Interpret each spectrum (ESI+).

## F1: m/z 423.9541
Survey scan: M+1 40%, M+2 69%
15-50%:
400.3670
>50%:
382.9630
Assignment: Likely inorganic or metal-containing ion. A better scan would help confirm this. (p = 0.78). Eluted at 10.0 min. CE 35.

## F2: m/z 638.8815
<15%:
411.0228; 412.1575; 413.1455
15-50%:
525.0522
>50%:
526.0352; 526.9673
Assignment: Likely inorganic or metal-containing ion. A better scan would help confirm this. (p = 0.78). Eluted at 10.0 min. CE 35.

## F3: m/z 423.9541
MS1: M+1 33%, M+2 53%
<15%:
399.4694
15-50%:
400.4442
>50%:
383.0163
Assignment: Likely inorganic or metal-containing ion. A better scan would help confirm this. (p = 0.78). Eluted at 10.0 min. CE 35.

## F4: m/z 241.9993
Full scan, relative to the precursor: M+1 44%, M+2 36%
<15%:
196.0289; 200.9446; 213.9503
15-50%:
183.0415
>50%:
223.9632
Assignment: Likely inorganic or metal-containing ion. A better scan would help confirm this. (p = 0.78). Eluted at 10.0 min. CE 35.

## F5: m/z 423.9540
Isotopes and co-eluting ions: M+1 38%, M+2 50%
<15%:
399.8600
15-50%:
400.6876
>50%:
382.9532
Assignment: Likely inorganic or metal-containing ion. A better scan would help confirm this. (p = 0.78). Eluted at 10.0 min. CE 35.

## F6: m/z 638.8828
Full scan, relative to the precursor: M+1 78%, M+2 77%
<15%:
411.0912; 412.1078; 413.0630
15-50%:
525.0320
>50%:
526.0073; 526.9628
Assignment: Likely inorganic or metal-containing ion. A better scan would help confirm this. (p = 0.78). Eluted at 10.0 min. CE 35.

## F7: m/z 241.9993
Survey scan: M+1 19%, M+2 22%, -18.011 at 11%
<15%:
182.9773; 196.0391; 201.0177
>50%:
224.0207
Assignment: Likely inorganic or metal-containing ion. A better scan would help confirm this. (p = 0.78). Eluted at 10.0 min. CE 35.

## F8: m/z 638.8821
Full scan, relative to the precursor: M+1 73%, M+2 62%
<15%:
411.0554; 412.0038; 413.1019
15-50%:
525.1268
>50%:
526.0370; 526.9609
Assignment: Likely inorganic or metal-containing ion. A better scan would help confirm this. (p = 0.78). Eluted at 10.0 min. CE 35.

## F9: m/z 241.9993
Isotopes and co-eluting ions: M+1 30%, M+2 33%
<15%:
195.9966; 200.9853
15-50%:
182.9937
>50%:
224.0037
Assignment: Likely inorganic or metal-containing ion. A better scan would help confirm this. (p = 0.78). Eluted at 10.1 min. CE 35.

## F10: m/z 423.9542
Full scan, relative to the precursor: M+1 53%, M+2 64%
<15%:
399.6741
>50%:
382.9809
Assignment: Likely inorganic or metal-containing ion. A better scan would help confirm this. (p = 0.78). Eluted at 10.1 min. CE 35.

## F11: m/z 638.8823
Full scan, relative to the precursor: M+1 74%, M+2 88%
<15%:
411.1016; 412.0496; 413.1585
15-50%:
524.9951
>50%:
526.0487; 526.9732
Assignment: Likely inorganic or metal-containing ion. A better scan would help confirm this. (p = 0.78). Eluted at 10.1 min. CE 35.

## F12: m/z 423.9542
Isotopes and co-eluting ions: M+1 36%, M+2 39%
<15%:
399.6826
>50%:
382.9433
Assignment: Likely inorganic or metal-containing ion. A better scan would help confirm this. (p = 0.78). Eluted at 10.1 min. CE 35.

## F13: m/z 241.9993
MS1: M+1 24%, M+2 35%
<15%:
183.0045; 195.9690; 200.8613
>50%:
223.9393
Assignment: Likely inorganic or metal-containing ion. A better scan would help confirm this. (p = 0.78). Eluted at 10.1 min. CE 35.

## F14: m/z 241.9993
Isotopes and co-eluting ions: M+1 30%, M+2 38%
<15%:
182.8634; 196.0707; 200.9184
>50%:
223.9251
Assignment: Likely inorganic or metal-containing ion. (p = 0.65). Eluted at 10.1 min. CE 35.

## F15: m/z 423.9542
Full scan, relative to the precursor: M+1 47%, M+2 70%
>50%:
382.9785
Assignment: Likely inorganic or metal-containing ion. A better scan would help confirm this. (p = 0.78). Eluted at 10.1 min. CE 35.

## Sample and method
Listed for the study as a whole: Petroselinum crispum, blank sample
Acquired on: LTQ-FT (Thermo Fisher Scientific)
Sample metadata: tissue: root; organism: Petroselinum crispum; cultivar: Paramount
Project: LC-MS analysis of parsley
